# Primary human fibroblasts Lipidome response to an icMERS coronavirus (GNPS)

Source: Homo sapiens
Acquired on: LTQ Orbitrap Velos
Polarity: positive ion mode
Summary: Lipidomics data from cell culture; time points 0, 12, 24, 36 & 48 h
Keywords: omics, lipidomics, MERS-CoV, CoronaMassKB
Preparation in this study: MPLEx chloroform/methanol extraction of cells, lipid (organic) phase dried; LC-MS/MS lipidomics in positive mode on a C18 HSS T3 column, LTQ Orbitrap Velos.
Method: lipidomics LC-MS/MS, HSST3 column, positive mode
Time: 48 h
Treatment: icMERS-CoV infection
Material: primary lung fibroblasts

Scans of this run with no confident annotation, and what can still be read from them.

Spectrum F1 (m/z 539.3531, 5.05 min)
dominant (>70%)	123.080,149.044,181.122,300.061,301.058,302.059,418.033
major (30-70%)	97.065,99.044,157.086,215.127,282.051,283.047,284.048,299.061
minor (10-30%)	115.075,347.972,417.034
No confident formula. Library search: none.

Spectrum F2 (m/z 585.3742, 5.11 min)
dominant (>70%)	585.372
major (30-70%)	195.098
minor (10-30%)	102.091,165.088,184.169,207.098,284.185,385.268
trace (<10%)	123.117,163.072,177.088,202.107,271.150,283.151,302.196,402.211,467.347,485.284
Assigned ions: 385.268 C20H37N2O5+, 284.185 C15H26NO4+, 195.098 C6H15N2O5+, 102.091 C5H12NO+. Ion formula probably C30H53N2O9+. (p = 0.59)

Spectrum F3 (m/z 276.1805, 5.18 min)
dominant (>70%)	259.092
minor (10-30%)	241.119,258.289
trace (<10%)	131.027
The ion is C13H26NO5+. This ion alone may not settle the call. Much of the strong signal is not assigned to this ion.

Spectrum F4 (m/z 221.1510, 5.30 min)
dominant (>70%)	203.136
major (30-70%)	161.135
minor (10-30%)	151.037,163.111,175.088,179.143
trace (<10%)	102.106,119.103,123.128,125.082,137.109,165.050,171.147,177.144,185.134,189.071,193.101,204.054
Ion formula probably C12H22NaO2+. This ion alone may not settle the call. Much of the strong signal is not assigned to this ion.

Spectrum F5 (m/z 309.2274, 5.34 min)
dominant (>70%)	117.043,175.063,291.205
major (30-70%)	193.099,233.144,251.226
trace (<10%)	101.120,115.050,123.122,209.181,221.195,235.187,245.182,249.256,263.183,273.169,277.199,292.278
Ion formula probably C15H33O6+. This scan alone may not settle the call. Much of the strong signal is not assigned to this ion.

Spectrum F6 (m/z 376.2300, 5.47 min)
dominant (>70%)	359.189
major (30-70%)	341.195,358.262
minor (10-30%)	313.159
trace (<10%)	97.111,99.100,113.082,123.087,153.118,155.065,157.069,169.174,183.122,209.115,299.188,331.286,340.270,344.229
Losses from the precursor: H2O + NH3 to 341.195. Ion formula probably C18H34NO7+. This scan alone may not settle the call. Much of the strong signal is not assigned to this ion.

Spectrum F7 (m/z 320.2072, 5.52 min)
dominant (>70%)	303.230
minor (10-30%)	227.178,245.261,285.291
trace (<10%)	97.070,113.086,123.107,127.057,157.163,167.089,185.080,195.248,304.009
Ion formula probably C15H30NO6+. This scan alone may not settle the call. Much of the strong signal is not assigned to this ion.

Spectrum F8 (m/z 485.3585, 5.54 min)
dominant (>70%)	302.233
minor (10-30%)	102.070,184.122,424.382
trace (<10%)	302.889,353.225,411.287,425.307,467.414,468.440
Likely formula C26H48N2O6 ([M+H]+, ion C26H49N2O6+). This scan alone may not settle the call. (p = 0.88).
Ranked candidates for C26H48N2O6 [M+H]+: CC1(C)CC(OC(=O)CCC(=O)OC2CC(C)(C)N(CCO)C(C)(C)C2)CC(C)(C)N1CCO, p=0.40; CCON1C(C)(C)CC(OC(=O)CCC(=O)OC2CC(C)(C)N(OCC)C(C)(C)C2)CC1(C)C, p=0.07; none of these, p=0.53

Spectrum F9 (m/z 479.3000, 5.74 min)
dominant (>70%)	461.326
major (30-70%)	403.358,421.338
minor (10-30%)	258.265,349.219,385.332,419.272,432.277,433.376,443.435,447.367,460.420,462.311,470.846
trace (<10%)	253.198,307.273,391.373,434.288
Ion formula probably C27H43O7+. This scan alone may not settle the call. Much of the strong signal is not assigned to this ion.

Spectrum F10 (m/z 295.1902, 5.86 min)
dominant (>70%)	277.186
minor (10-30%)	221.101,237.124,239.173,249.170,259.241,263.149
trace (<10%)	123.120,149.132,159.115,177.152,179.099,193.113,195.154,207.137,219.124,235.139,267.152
Ion formula probably C17H27O4+. Much of the strong signal is not assigned to this ion.

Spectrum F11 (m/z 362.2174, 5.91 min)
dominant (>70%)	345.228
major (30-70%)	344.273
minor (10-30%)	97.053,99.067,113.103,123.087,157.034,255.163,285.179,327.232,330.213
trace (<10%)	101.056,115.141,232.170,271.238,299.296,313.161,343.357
Ion formula probably C17H32NO7+. This scan alone may not settle the call. Much of the strong signal is not assigned to this ion.

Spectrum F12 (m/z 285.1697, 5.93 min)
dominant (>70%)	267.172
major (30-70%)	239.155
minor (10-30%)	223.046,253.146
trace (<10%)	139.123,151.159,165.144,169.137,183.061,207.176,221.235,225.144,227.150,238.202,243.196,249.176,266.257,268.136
Ion formula probably C15H25O5+. This scan alone may not settle the call. Much of the strong signal is not assigned to this ion.

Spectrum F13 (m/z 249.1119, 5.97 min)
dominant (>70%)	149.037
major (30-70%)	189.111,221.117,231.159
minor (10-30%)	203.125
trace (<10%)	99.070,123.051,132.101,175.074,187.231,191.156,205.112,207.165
Losses from the precursor: CO to 221.117. Main product ions: 221.117 C13H17O3+, 175.074 C11H11O2+. Ion formula probably C14H17O4+. Much of the strong signal is not assigned to this ion.

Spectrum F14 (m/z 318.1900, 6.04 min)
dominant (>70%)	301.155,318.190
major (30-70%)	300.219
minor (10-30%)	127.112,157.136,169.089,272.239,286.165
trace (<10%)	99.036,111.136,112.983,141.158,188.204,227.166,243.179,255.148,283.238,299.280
Losses from the precursor: CH4O to 286.165. The ion is C15H28NO6+. This scan alone may not settle the call.

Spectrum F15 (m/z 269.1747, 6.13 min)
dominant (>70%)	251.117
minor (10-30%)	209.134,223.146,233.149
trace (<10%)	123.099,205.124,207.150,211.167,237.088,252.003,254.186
The ion is C15H25O4+. This scan alone may not settle the call. Much of the strong signal is not assigned to this ion.

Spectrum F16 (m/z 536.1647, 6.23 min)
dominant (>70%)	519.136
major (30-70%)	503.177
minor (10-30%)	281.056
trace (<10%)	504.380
Likely siloxane background ion. This scan alone may not settle the call. (p = 0.93)

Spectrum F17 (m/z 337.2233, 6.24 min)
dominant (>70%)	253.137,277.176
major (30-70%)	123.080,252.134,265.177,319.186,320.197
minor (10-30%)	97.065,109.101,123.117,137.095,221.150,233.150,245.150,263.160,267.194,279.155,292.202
Losses from the precursor: NH3 to 320.197, CH3NO to 292.202. Low-mass fragments fit 123.117 C9H15+, 109.101 C8H13+. No confident formula. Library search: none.

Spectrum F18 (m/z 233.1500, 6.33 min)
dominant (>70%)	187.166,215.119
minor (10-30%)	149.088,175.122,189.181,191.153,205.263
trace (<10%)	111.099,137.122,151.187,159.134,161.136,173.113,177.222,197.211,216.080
Ion formula probably C13H22NaO2+. This ion alone may not settle the call. Much of the strong signal is not assigned to this ion.

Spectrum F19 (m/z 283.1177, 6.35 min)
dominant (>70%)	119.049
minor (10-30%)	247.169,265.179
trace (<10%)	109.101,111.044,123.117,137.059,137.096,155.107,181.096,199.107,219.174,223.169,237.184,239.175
Assigned ions: 137.059 C8H9O2+, 119.049 C8H7O+, 109.101 C8H13+. Likely formula C14H18O6 ([M+H]+, ion C14H19O6+). (p = 0.80)

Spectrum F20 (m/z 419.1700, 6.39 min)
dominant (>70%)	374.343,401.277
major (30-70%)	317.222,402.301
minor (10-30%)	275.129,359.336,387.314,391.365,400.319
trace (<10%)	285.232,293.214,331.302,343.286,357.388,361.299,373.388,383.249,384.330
The ion is C22H27O8+. This ion alone may not settle the call. Much of the strong signal is not assigned to this ion.

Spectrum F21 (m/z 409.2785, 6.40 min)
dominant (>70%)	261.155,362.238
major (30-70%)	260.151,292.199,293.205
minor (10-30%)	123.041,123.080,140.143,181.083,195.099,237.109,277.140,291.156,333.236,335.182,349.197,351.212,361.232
Low-mass fragments fit 140.143 C9H18N+. No confident formula. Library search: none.

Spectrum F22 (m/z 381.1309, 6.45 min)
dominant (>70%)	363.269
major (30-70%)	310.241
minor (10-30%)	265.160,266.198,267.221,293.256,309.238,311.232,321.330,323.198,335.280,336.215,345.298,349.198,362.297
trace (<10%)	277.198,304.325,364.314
Ion formula probably C20H22NaO6+. This ion alone may not settle the call.

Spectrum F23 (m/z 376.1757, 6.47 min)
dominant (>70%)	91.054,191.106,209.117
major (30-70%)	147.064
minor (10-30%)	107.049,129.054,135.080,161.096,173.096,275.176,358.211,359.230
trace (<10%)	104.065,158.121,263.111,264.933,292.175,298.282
Losses from the precursor: C8H13NO5 to 173.096. Main product ions: 209.117 C12H17O3+, 191.106 C12H15O2+, 147.064 C6H11O4+, 91.054 C7H7+. Ion formula probably C20H26NO6+. (p = 0.62).
Ranked candidates for C20H22O6 [M+NH4]+: OCC1OC(c2ccccc2)OC2C(CO)OC(c3ccccc3)OC12, p=0.06; OCC(O)C1OC(c2ccccc2)OC2COC(c3ccccc3)OC21, p=0.06; OC1COC(c2ccccc2)OC1C1OC(c2ccccc2)OCC1O, p=0.05; none of these, p=0.83

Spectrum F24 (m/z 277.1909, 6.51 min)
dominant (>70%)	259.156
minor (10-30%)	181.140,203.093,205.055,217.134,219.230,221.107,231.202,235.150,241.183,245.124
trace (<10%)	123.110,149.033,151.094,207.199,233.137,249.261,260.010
Ion formula probably C16H25N2O2+. This scan alone may not settle the call. (p = 0.84)

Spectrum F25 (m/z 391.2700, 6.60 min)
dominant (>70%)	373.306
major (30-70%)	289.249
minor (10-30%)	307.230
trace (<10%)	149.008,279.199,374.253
The ion is C21H35N4O3+. This scan alone may not settle the call. Much of the strong signal is not assigned to this ion.
